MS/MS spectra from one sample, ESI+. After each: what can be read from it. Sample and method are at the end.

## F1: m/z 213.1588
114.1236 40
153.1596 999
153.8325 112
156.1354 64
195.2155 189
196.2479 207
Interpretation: Composition C11H21N2O2+; not identified further. A better scan would help confirm this. It comes off at 38.5 min.

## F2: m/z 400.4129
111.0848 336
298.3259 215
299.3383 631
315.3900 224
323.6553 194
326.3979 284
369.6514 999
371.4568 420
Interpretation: Ion formula probably C25H54NO2+. Some main peaks are unassigned, so the spectrum may be mixed. It comes off at 38.5 min.

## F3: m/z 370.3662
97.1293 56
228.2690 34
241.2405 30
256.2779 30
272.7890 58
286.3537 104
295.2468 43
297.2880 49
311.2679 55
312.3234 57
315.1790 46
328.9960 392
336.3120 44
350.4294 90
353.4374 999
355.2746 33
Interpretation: Ion formula probably C23H48NO2+. A better scan would help confirm this. Some main peaks are unassigned, so the spectrum may be mixed. It comes off at 38.4 min.

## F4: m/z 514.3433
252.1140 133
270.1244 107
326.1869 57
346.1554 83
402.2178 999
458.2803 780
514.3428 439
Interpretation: Losses from the precursor: C4H8 to 458.2803. Candidate ion formulas, none certain: C31H49NO3P+ 0.10. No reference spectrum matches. It comes off at 38.2 min.

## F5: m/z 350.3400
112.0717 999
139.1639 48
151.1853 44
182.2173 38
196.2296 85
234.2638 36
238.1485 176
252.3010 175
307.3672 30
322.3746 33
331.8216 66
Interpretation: Ion formula probably C23H44NO+. This ion alone may not settle the call. Some main peaks are unassigned, so the spectrum may be mixed. It comes off at 38.1 min.

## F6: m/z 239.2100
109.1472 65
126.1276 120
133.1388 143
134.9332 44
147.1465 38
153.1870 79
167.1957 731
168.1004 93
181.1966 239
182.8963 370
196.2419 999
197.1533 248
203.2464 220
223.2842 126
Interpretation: Composition C14H27N2O+; not identified further. A better scan would help confirm this. Some main peaks are unassigned, so the spectrum may be mixed. It comes off at 38.4 min.

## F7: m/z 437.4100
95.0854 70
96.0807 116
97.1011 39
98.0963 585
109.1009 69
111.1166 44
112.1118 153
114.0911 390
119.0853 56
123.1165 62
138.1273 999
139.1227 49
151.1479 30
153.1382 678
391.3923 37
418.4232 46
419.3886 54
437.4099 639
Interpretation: Ion formula probably C27H53N2O2+. It comes off at 38.1 min.
Peaks:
437.4099: precursor
153.1382: C9H17N2+
139.1227: C8H15N2+
138.1273: C9H16N+
123.1165: C9H15+
119.0853: C9H11+
114.0911: C6H12NO+
112.1118: C7H14N+
111.1166: C8H15+
109.1009: C8H13+
98.0963: C6H12N+
96.0807: C6H10N+
95.0854: C7H11+

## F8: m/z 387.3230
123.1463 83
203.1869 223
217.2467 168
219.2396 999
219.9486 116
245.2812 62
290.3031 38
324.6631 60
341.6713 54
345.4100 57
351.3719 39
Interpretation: Composition C24H44NaO2+; not identified further. This ion alone may not settle the call. Some main peaks are unassigned, so the spectrum may be mixed. It comes off at 39.1 min.

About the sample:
Source: Homo sapiens
MS platform: LTQ Orbitrap Velos
Run details: treatment: mock infection; time: 0 h; method: lipidomics LC-MS/MS positive mode, HSS T3 column, LTQ Orbitrap Velos; material: primary human airway epithelial cells
Title: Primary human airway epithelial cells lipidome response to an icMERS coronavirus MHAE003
